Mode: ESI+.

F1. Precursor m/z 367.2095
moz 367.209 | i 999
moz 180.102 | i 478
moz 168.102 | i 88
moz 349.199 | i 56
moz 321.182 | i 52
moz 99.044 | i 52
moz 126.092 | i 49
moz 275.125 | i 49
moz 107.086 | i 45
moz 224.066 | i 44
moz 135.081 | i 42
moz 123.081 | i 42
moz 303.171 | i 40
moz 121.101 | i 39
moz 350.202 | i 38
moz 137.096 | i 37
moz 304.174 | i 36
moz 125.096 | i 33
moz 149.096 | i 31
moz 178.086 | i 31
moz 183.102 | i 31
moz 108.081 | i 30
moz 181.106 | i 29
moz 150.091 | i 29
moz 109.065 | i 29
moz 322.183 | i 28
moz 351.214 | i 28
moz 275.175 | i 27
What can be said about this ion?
Best ion formula, uncertain: C18H32NaO6+. This scan alone may not settle the call. Observed at 199 s.

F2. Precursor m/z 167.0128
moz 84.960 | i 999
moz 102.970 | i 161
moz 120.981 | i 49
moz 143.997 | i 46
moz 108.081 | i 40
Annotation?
Reads as inorganic or metal-containing ion. Confidence 0.80. Observed at 199 s.

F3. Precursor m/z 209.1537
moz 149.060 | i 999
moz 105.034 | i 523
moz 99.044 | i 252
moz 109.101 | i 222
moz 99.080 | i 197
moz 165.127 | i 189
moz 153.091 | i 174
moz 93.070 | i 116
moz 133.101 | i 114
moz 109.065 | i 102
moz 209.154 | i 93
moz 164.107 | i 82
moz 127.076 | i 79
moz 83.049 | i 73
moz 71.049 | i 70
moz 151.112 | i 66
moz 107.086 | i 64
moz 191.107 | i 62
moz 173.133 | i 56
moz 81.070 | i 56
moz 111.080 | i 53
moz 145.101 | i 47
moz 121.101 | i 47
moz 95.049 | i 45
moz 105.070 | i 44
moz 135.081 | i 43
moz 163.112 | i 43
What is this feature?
C13H21O2+; most likely C13H20O2 as [M+H]+. No structure assigned. Confidence 0.89. Observed at 200 s.
Assigned peaks: m/z 71.049 C4H7O+; m/z 81.070 C6H9+; m/z 83.049 C5H7O+; m/z 93.070 C7H9+; m/z 95.049 C6H7O+; m/z 99.044 C5H7O2+; m/z 99.080 C6H11O+; m/z 105.034 C7H5O+; m/z 105.070 C8H9+; m/z 107.086 C8H11+; m/z 109.065 C7H9O+; m/z 109.101 C8H13+; m/z 111.080 C7H11O+ (loss of C6H10O); m/z 121.101 C9H13+ (loss of C4H8O2); m/z 127.076 C7H11O2+ (loss of C6H10); m/z 133.101 C10H13+ (loss of C3H8O2); m/z 135.081 C9H11O+ (loss of C4H10O); m/z 145.101 C11H13+ (loss of C2H8O2); m/z 151.112 C10H15O+ (loss of C3H6O); m/z 153.091 C9H13O2+ (loss of C4H8); m/z 163.112 C11H15O+ (loss of C2H6O); m/z 165.127 C11H17O+ (loss of C2H4O); m/z 173.133 C13H17+ (loss of 2 H2O); m/z 209.154 precursor

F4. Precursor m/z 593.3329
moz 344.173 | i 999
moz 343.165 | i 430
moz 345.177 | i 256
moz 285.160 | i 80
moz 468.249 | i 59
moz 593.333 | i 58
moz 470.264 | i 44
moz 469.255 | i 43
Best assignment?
C33H45N4O6+; most likely C33H44N4O6 as [M+H]+. No structure assigned. Confidence 0.73. Observed at 202 s.
Structure candidates for C33H44N4O6 [M+H]+, most likely first: CCC1=C(C)C(Cc2[nH]c(C=C3N=C(CC4NC(=O)C(C)C4CC)C(C)=C3CCC(=O)O)c(CCC(=O)O)c2C)NC1=O (in silico), p=16%; none of these, p=84%
Assigned peaks: m/z 285.160 C17H21N2O2+; m/z 343.165 C19H23N2O4+; m/z 344.173 C19H24N2O4+•; m/z 468.249 C26H34N3O5+; m/z 470.264 C26H36N3O5+; m/z 593.333 precursor

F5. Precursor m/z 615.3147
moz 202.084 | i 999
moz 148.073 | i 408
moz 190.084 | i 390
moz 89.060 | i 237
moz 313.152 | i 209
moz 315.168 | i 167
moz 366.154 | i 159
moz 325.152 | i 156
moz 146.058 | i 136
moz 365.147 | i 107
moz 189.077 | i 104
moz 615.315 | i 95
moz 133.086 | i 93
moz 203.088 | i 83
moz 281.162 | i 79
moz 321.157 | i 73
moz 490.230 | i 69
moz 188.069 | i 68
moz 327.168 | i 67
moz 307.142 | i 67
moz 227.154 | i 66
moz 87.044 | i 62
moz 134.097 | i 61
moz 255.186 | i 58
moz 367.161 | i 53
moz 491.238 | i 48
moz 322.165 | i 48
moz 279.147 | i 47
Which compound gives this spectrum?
Tentatively Urobilinogen, CCC1=C(C)C(Cc2[nH]c(Cc3[nH]c(CC4NC(=O)C(C)=C4CC)c(C)c3CCC(=O)O)c(CCC(=O)O)c2C)NC1=O (C33H44N4O6, [M+Na]+). Confidence 0.62. Observed at 202 s.
Structure candidates for C33H44N4O6 [M+Na]+, most likely first: Urobilinogen, CCC1=C(C)C(Cc2[nH]c(Cc3[nH]c(CC4NC(=O)C(C)=C4CC)c(C)c3CCC(=O)O)c(CCC(=O)O)c2C)NC1=O, p=62%; CCC1=C(C)C(Cc2[nH]c(Cc3[nH]c(CC4NC(=O)C(CC)=C4C)c(C)c3CCC(=O)O)c(CCC(=O)O)c2C)NC1=O, p=4%; none of these, p=34%
Assigned peaks: m/z 87.044 C4H7O2+; m/z 134.097 C9H12N+; m/z 146.058 C7H9NNaO+; m/z 148.073 C7H11NNaO+; m/z 188.069 C9H11NNaO2+; m/z 190.084 C9H13NNaO2+; m/z 202.084 C10H13NNaO2+; m/z 227.154 C15H19N2+; m/z 255.186 C17H23N2+; m/z 279.147 C16H20N2NaO+; m/z 281.162 C16H22N2NaO+; m/z 307.142 C17H20N2NaO2+; m/z 313.152 C16H22N2NaO3+; m/z 315.168 C16H24N2NaO3+; m/z 321.157 C18H22N2NaO2+; m/z 322.165 C17H24NO5+; m/z 325.152 C17H22N2NaO3+; m/z 327.168 C17H24N2NaO3+; m/z 365.147 C19H22N2NaO4+; m/z 490.230 C26H33N3NaO5+; m/z 615.315 precursor

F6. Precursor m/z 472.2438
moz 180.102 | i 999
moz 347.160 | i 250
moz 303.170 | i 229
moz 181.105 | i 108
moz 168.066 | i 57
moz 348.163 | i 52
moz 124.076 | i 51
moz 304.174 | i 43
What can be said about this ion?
Best ion formula, uncertain: C25H34N3O6+. This scan alone may not settle the call. Confidence 0.85. Observed at 204 s.
Assigned peaks: m/z 124.076 C7H10NO+; m/z 168.066 C8H10NO3+; m/z 180.102 C10H14NO2+; m/z 303.170 C17H23N2O3+; m/z 347.160 C18H23N2O5+

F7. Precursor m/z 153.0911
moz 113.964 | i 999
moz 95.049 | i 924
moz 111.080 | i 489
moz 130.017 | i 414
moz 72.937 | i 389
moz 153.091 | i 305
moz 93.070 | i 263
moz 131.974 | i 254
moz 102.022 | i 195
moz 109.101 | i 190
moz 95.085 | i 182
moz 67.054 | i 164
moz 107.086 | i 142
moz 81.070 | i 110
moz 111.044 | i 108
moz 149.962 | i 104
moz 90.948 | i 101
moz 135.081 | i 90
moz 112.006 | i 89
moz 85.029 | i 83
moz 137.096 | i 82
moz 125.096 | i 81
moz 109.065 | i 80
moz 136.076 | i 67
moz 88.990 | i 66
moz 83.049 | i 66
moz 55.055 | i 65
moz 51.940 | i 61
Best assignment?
C9H13O2+; most likely C9H12O2 as [M+H]+. No structure assigned. Confidence 0.79. Observed at 205 s.
Structure candidates for C9H12O2 [M+H]+, most likely first: 2-Propenyl 2,4-hexadienoate, C=CCOC(=O)C=CC=CC, p=8%; 4-(5-methyl-2-furanyl)-2-butanone, CC(=O)CCc1ccc(C)o1, p=3%; none of these, p=89%
Assigned peaks: m/z 55.055 C4H7+ (loss of C5H6O2); m/z 67.054 C5H7+ (loss of C4H6O2); m/z 81.070 C6H9+ (loss of C3H4O2); m/z 83.049 C5H7O+ (loss of C4H6O); m/z 85.029 C4H5O2+ (loss of C5H8); m/z 93.070 C7H9+ (loss of C2H4O2); m/z 95.049 C6H7O+ (loss of C3H6O); m/z 95.085 C7H11+ (loss of C2H2O2); m/z 107.086 C8H11+ (loss of CH2O2); m/z 109.065 C7H9O+ (loss of C2H4O); m/z 109.101 C8H13+ (loss of CO2); m/z 111.044 C6H7O2+ (loss of C3H6); m/z 111.080 C7H11O+ (loss of C2H2O); m/z 125.096 C8H13O+ (loss of CO); m/z 135.081 C9H11O+ (loss of H2O); m/z 153.091 precursor

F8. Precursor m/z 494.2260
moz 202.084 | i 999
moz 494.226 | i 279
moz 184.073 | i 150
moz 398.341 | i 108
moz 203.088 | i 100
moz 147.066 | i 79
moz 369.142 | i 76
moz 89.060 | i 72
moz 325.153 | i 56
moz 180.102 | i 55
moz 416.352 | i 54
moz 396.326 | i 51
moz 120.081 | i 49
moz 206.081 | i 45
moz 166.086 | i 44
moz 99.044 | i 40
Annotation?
Best ion formula, uncertain: C25H33N3NaO6+. Another ion of the same compound would help confirm this. Confidence 0.52. Observed at 205 s.
Assigned peaks: m/z 99.044 C5H7O2+; m/z 120.081 C8H10N+; m/z 147.066 C6H11O4+; m/z 166.086 C9H12NO2+; m/z 180.102 C10H14NO2+; m/z 184.073 C10H11NNaO+; m/z 202.084 C10H13NNaO2+; m/z 206.081 C11H12NO3+; m/z 325.153 C17H22N2NaO3+; m/z 369.142 C18H22N2NaO5+; m/z 494.226 precursor

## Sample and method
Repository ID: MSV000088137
